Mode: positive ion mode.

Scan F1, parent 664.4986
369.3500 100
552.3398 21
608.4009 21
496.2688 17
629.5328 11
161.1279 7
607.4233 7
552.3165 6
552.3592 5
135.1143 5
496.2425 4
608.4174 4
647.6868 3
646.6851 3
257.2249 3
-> Best ion formula, uncertain: C39H70NO5S+. This scan alone may not settle the call. (p = 0.75). Retention 10.7 min.
Assigned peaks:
  369.3500 C27H45+

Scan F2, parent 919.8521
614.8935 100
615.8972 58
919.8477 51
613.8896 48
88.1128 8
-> Best ion formula, uncertain: C58H112NO6+. The selected precursor is its M+1 isotope peak. Retention 10.4 min.

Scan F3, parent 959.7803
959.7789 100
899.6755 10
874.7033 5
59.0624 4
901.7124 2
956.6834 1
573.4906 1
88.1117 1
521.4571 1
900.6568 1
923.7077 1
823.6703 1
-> Best ion formula, uncertain: C61H103N2O6+. This ion alone may not settle the call. Retention 9.9 min.

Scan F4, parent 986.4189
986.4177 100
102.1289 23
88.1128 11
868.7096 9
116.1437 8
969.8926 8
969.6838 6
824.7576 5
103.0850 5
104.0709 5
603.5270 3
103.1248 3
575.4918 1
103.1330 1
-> By mass alone: 116.1437 C7H18N+, 104.0709 C4H10NO2+. Retention 10.5 min.

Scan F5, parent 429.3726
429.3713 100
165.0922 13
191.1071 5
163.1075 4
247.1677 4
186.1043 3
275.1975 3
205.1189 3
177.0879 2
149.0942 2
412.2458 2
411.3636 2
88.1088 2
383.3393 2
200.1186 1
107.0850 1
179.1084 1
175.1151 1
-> The ion is C29H49O2+. Retention 9.7 min.

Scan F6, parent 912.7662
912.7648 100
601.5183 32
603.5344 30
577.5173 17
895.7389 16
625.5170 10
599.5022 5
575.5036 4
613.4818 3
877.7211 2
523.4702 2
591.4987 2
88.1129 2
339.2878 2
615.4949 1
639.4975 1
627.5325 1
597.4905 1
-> Best ion formula, uncertain: C57H102NO7+. Retention 9.8 min.
Assigned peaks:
  912.7648 precursor
  895.7389 C57H99O7+
  625.5170 C41H69O4+
  615.4949 C39H67O5+
  613.4818 C39H65O5+
  603.5344 C39H71O4+
  601.5183 C39H69O4+
  599.5022 C39H67O4+
  591.4987 C37H67O5+
  577.5173 C37H69O4+
  575.5036 C37H67O4+
  523.4702 C33H63O4+
  339.2878 C21H39O3+

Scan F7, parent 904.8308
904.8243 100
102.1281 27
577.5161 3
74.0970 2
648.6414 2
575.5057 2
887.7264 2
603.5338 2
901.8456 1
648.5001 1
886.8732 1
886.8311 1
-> Best ion formula, uncertain: C57H110NO6+. (p = 0.86). Retention 10.1 min.
Assigned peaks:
  904.8243 precursor
  603.5338 C39H71O4+
  577.5161 C37H69O4+

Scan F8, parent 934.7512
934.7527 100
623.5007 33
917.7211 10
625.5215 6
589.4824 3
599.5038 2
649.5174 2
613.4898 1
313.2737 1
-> C59H100NO7+; most likely C59H96O7 as [M+NH4]+. No structure assigned. (p = 0.88). Retention 9.6 min.
Assigned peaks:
  934.7527 precursor
  917.7211 C59H97O7+
  649.5174 C43H69O4+
  625.5215 C44H67NO+•
  623.5007 C41H67O4+
  599.5038 C39H67O4+
  589.4824 C37H65O5+

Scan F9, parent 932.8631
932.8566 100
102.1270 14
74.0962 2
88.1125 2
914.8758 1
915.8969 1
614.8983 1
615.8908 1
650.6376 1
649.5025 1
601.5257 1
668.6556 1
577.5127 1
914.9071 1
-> By mass alone: 102.1270 C6H16N+, 88.1125 C5H14N+, 74.0962 C4H12N+. Retention 10.4 min.

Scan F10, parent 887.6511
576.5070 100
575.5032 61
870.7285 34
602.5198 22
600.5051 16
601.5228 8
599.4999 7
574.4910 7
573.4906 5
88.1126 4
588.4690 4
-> Best ion formula, uncertain: C55H92KO6+. This ion alone may not settle the call. Retention 9.6 min.

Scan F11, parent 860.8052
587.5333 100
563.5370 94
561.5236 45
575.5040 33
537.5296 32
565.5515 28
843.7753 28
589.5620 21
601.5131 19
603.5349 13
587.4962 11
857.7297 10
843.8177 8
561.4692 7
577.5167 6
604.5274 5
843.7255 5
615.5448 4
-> Best ion formula, uncertain: C55H106NO5+. This ion alone may not settle the call. (p = 0.85). Retention 10.8 min.
Assigned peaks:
  843.7753 C55H103O5+
  604.5274 C38H70NO4+
  603.5349 C39H71O4+
  577.5167 C37H69O4+
  575.5040 C37H67O4+
  563.5370 C37H71O3+
  561.5236 C37H69O3+

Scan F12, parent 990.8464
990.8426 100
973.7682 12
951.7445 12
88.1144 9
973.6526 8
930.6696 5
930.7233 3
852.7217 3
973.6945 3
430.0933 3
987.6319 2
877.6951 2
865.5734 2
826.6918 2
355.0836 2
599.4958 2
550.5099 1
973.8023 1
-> Unknown. Retention 10.1 min.

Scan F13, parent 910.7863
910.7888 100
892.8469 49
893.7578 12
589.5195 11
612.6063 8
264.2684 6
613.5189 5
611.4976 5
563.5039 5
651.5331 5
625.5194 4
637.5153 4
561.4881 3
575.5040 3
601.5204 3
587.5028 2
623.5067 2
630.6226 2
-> The ion is C58H104NO6+. Retention 10.2 min.

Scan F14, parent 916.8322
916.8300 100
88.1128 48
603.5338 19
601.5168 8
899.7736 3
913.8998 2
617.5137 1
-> The ion is C58H110NO6+. This scan alone may not settle the call. (p = 0.93). Retention 10.1 min.
Assigned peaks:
  916.8300 precursor
  603.5338 C39H71O4+
  601.5168 C39H69O4+

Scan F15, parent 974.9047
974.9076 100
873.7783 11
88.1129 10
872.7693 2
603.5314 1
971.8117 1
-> Best ion formula, uncertain: C62H118NO6+. The selected precursor is its M+2 isotope peak. (p = 0.60). Retention 10.8 min.

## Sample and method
Organism listed for the study: Homo sapiens
Method: reversed-phase LC-MS QTOF positive mode
Neuropathy: Neuropathy
Clinical group: Pre-diabetic
Data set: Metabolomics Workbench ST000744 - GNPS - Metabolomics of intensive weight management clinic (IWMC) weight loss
